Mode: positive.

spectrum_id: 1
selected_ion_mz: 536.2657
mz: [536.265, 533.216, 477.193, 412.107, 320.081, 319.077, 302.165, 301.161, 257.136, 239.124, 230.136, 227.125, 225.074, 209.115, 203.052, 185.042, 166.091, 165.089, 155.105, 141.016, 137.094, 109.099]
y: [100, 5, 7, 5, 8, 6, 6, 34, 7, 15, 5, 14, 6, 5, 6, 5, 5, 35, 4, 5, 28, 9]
Precursor loses C3H9N to 477.193. RT = 3.4 min

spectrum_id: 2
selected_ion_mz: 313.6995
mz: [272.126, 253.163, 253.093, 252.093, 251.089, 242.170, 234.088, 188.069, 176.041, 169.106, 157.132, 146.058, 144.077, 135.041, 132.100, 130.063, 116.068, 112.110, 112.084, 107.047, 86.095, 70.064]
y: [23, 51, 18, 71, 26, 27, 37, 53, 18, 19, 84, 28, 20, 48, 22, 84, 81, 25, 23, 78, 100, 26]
Low-mass fragments fit 86.095 C5H12N+, 70.064 C4H8N+. RT = 3.4 min

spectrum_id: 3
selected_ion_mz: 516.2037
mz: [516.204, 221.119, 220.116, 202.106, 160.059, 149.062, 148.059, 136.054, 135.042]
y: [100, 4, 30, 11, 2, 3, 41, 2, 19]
Tentative formulas, best first: C27H34NO7S+ (100% of fragment height). RT = 3.4 min

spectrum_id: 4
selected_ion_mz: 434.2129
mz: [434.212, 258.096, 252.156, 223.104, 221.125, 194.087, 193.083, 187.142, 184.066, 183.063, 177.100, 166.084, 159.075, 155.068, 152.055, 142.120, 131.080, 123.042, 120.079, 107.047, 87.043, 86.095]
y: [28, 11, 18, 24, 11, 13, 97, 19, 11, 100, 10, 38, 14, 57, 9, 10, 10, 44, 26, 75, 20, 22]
Low-mass fragments fit 131.080 C5H11N2O2+, 87.043 C4H7O2+, 86.095 C5H12N+. RT = 3.4 min

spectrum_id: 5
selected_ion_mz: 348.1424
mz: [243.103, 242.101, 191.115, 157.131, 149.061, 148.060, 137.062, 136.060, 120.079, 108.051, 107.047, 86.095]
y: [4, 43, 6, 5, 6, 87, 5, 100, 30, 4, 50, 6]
assignment: [null, "C12H12N5O+ (loss of C7H6O)", null, null, null, "C6H6N5+", null, "C5H6N5+", "C8H10N+", null, null, null]
Likely formula C19H17N5O2 ([M+H]+, ion C19H18N5O2+). Confidence 0.71. RT = 3.6 min

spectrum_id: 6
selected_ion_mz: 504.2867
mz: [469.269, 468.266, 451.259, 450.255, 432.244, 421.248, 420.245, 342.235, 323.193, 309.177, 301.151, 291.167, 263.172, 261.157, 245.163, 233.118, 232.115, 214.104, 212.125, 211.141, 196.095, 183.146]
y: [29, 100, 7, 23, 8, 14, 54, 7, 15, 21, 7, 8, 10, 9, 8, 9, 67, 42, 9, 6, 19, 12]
assignment: [null, "C23H38N3O7+ (loss of 2 H2O)", null, "C23H36N3O6+ (loss of 3 H2O)", "C23H34N3O5+ (loss of H8O4)", null, "C22H34N3O5+ (loss of CH8O4)", "C17H32N3O4+ (loss of C6H10O5)", "C17H27N2O4+ (loss of C6H15NO5)", "C16H25N2O4+ (loss of C7H17NO5)", null, null, "C15H23N2O2+", "C15H21N2O2+", "C15H21N2O+", null, "C10H18NO5+", "C10H16NO4+", "C11H18NO3+", "C11H19N2O2+", "C10H14NO3+", null]
Likely formula C23H41N3O9 ([M+H]+, ion C23H42N3O9+). This scan alone may not settle the call. Confidence 0.72. RT = 3.4 min

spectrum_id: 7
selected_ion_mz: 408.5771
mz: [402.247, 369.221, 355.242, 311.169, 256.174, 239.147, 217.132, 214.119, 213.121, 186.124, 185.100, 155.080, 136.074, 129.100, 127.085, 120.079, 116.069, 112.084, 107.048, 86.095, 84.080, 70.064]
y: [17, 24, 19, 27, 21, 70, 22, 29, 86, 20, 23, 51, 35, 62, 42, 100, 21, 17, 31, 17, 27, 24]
Low-mass fragments fit 116.069 C5H10NO2+, 86.095 C5H12N+, 84.080 C5H10N+, 70.064 C4H8N+. RT = 3.7 min

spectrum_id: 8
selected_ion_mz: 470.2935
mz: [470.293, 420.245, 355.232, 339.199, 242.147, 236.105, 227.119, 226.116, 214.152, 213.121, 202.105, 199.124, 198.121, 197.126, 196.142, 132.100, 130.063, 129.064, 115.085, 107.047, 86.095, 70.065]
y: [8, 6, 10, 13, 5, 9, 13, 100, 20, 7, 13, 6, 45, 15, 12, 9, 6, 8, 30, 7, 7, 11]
assignment: ["C22H40N5O6+ (precursor)", null, "C17H31N4O4+ (loss of C5H9NO2)", "C16H27N4O4+ (loss of C6H13NO2)", "C11H20N3O3+", "C16H14NO+", null, "C10H16N3O3+", "C10H20N3O2+", "C10H17N2O3+", "C9H16NO4+", null, "C9H16N3O2+", "C10H17N2O2+", "C10H18N3O+", "C6H14NO2+", "C9H8N+", null, "C5H11N2O+", null, "C5H12N+", "C4H8N+"]
Best ion formula, uncertain: C22H40N5O6+. Another ion of the same compound would help confirm this. Confidence 0.68. RT = 3.6 min

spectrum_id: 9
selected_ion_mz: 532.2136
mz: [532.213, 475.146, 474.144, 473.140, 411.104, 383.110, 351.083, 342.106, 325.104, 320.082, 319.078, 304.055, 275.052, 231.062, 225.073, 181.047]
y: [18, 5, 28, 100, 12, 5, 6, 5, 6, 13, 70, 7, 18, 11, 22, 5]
assignment: ["C27H34NO10+ (precursor)", null, null, "C24H25O10+ (loss of C3H9N)", null, "C21H19O7+ (loss of C6H15NO3)", null, null, "C19H17O5+", null, "C16H15O7+", null, "C14H11O6+", "C13H11O4+", "C11H13O5+", "C9H9O4+"]
Likely formula C27H34NO10 ([M]+, ion C27H34NO10+). Confidence 0.80. RT = 3.5 min.
Ranked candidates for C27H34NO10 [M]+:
COc1cc(C2c3c(cc(OC)c(O)c3OC)C=C(C(=O)O)C2C(=O)OCC[N+](C)(C)C)cc(OC)c1O (in silico): 0.12
something else: 0.88

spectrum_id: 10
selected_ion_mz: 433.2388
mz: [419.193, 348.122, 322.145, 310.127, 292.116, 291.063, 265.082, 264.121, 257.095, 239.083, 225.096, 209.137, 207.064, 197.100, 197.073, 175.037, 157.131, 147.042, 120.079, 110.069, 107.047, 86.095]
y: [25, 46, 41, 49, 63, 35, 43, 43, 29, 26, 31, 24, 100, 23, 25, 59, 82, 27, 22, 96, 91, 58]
Low-mass fragments fit 86.095 C5H12N+. RT = 3.6 min

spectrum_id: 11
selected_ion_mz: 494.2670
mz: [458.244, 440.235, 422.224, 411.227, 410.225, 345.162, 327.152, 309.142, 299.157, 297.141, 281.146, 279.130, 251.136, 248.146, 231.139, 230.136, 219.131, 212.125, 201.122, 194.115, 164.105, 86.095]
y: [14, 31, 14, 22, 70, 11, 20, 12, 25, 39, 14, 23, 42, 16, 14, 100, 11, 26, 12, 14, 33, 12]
Tentative formulas, best first: C21H40N3O10+ (92% of fragment height); C25H40N3O5S+ (96% of fragment height). Precursor loses 2 H2O to 458.244, 3 H2O to 440.235. Low-mass fragments fit 86.095 C5H12N+. RT = 3.5 min

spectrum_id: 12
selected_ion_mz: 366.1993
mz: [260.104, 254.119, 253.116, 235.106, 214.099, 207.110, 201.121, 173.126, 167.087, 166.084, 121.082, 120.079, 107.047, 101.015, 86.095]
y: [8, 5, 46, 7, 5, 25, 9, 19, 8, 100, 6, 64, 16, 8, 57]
assignment: [null, null, "C12H17N2O4+ (loss of C6H11NO)", "C12H15N2O3+ (loss of C6H13NO2)", null, "C11H15N2O2+ (loss of C7H13NO3)", "C9H17N2O3+ (loss of C9H11NO2)", "C8H17N2O2+ (loss of C10H11NO3)", null, "C9H12NO2+", null, "C8H10N+", "C7H7O+", null, "C5H12N+"]
[M+H]+ of C18H27N3O5; a weak lead is Leu-Ser-Phe, CC(C)CC(N)C(=O)NC(CO)C(=O)NC(Cc1ccccc1)C(=O)O or something close to it. Confidence 0.52. RT = 3.6 min.
Ranked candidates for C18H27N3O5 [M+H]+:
Leu-Ser-Phe, CC(C)CC(N)C(=O)NC(CO)C(=O)NC(Cc1ccccc1)C(=O)O: 0.32
Ile-Ser-Phe, CCC(C)C(N)C(=O)NC(CO)C(=O)NC(Cc1ccccc1)C(=O)O: 0.10
something else: 0.58

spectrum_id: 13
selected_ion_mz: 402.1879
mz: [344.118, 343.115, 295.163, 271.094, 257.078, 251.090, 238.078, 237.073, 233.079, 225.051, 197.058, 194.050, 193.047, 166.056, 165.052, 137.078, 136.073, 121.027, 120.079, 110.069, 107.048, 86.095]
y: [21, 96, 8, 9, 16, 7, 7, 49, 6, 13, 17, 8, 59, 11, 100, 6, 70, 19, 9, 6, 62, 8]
assignment: [null, "C19H19O6+ (loss of C3H9N)", null, "C16H15O4+ (loss of C6H13NO2)", "C15H13O4+ (loss of C7H15NO2)", "C13H15O5+ (loss of C9H13NO)", null, "C12H13O5+ (loss of C10H15NO)", "C13H13O4+ (loss of C9H15NO2)", "C14H9O3+ (loss of C8H19NO3)", "C13H9O2+", null, "C10H9O4+", null, "C9H9O3+", null, null, "C7H5O2+", null, null, "C7H7O+", "C5H12N+"]
Best ion formula, uncertain: C22H28NO6+. Confidence 0.82. RT = 3.7 min

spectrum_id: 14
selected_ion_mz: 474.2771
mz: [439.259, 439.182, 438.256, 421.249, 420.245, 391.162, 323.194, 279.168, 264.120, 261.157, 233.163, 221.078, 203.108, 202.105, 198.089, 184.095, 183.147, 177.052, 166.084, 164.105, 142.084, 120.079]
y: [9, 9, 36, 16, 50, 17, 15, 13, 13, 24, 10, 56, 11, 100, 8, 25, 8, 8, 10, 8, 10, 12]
Precursor loses 2 H2O to 438.256, 3 H2O to 420.245. RT = 3.5 min

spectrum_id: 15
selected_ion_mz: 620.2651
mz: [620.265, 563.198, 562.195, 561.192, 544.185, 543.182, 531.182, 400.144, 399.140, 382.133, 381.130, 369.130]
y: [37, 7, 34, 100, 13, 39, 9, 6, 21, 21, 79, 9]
Tentative formulas, best first: C29H43NNaO12+ (95% of fragment height). Precursor loses C3H9N to 561.192. RT = 3.5 min

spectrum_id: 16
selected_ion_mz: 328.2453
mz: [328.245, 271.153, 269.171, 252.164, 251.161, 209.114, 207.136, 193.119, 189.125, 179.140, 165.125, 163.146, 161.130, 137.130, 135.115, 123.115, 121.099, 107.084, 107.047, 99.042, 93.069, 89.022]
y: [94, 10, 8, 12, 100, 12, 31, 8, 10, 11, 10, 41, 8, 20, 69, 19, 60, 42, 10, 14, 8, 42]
assignment: ["C18H34NO4+ (precursor)", null, "C15H25O4+ (loss of C3H9N)", null, "C15H23O3+ (loss of C3H11NO)", null, null, null, null, "C12H19O+ (loss of C6H15NO3)", "C11H17O+ (loss of C7H17NO3)", "C12H19+ (loss of C6H15NO4)", null, null, "C10H15+ (loss of C8H19NO4)", null, "C9H13+", "C8H11+", "C7H7O+", null, "C7H9+", "C3H5O3+"]
Best ion formula, uncertain: C18H34NO4+. Confidence 0.87. RT = 3.6 min

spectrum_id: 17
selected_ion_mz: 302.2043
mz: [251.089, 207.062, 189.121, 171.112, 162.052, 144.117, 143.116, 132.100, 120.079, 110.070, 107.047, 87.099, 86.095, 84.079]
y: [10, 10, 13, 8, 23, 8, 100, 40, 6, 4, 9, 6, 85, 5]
assignment: [null, null, "C8H17N2O3+ (loss of C6H11NO)", "C8H15N2O2+ (loss of C6H13NO2)", null, null, null, "C6H14NO2+ (loss of C8H14N2O2)", "C8H10N+ (loss of C6H18N2O4)", "C5H8N3+ (loss of C9H20O4)", null, null, "C5H12N+", "C5H10N+"]
Likely formula C14H27N3O4 ([M+H]+, ion C14H28N3O4+). Confidence 0.95. RT = 3.5 min.
Ranked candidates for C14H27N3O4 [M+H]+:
Gly-Ile-Ile, CCC(C)C(NC(=O)C(NC(=O)CN)C(C)CC)C(=O)O: 0.17
Gly-Leu-Ile, CCC(C)C(NC(=O)C(CC(C)C)NC(=O)CN)C(=O)O: 0.05
Gly-Ile-Leu, CCC(C)C(NC(=O)CN)C(=O)NC(CC(C)C)C(=O)O: 0.04
something else: 0.74

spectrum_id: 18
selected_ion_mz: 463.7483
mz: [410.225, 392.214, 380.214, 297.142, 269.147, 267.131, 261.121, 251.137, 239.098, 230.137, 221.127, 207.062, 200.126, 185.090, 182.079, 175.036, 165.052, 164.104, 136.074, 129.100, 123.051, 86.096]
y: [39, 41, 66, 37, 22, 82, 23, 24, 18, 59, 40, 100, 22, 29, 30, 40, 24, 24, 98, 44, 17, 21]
Low-mass fragments fit 86.096 C5H12N+. RT = 3.5 min

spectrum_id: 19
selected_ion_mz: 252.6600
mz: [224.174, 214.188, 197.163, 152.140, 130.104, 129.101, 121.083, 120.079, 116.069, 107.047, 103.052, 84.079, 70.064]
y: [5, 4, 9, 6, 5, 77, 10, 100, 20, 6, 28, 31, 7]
No confident match or formula. RT = 3.7 min

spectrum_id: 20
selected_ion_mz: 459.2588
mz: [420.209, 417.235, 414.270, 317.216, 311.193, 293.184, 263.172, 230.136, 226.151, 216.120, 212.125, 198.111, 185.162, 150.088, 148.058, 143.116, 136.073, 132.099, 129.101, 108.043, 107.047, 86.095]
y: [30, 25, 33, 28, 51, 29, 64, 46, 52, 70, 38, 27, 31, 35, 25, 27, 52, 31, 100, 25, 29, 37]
Low-mass fragments fit 86.095 C5H12N+. RT = 3.4 min

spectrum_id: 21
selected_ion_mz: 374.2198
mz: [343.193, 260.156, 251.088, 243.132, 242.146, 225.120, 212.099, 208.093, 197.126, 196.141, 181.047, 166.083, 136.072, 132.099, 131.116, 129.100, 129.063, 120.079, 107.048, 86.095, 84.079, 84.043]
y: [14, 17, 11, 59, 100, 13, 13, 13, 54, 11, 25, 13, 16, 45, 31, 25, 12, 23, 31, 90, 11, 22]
Low-mass fragments fit 86.095 C5H12N+, 84.079 C5H10N+, 84.043 C4H6NO+. RT = 3.5 min

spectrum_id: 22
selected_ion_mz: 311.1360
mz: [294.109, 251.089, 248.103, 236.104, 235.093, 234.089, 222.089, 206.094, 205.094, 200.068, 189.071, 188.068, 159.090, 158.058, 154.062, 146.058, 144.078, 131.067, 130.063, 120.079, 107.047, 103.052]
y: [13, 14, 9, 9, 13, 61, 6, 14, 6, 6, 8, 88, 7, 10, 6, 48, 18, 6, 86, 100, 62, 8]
assignment: ["C18H16NO3+ (loss of NH3)", null, "C17H14NO+ (loss of CH5NO2)", "C16H14NO+ (loss of C2H5NO2)", null, "C16H12NO+ (loss of C2H7NO2)", "C15H12NO+ (loss of C3H7NO2)", "C15H12N+ (loss of C3H7NO3)", "C11H13N2O2+ (loss of C7H6O)", "C12H10NO2+ (loss of C6H9NO)", null, "C11H10NO2+ (loss of C7H9NO)", "C10H11N2+ (loss of C8H8O3)", "C10H8NO+ (loss of C8H11NO2)", null, "C9H8NO+ (loss of C9H11NO2)", "C10H10N+ (loss of C8H9NO3)", null, "C9H8N+ (loss of C9H11NO3)", "C8H10N+ (loss of C10H9NO3)", "C7H7O+", "C8H7+"]
[M+H]+ of C18H18N2O3; a weak lead is O=C(O)C(Cc1c[nH]c2ccccc12)NCc1ccc(O)cc1 or something close to it. Confidence 0.51. RT = 3.6 min.
Ranked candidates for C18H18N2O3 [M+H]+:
O=C(O)C(Cc1c[nH]c2ccccc12)NCc1ccc(O)cc1: 0.28
O=C(O)C(Cc1c[nH]c2ccccc12)NCc1ccccc1O: 0.04
something else: 0.68

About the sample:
Source given for the study: food metagenome
Mass spectrometer: maXis
Method: C18 RP-UHPLC, Bruker maXis Impact Q-TOF, positive mode LC-MS/MS
Extract: ethanol
Material: food and beverage
Title: Global Foodomics dataset 3500
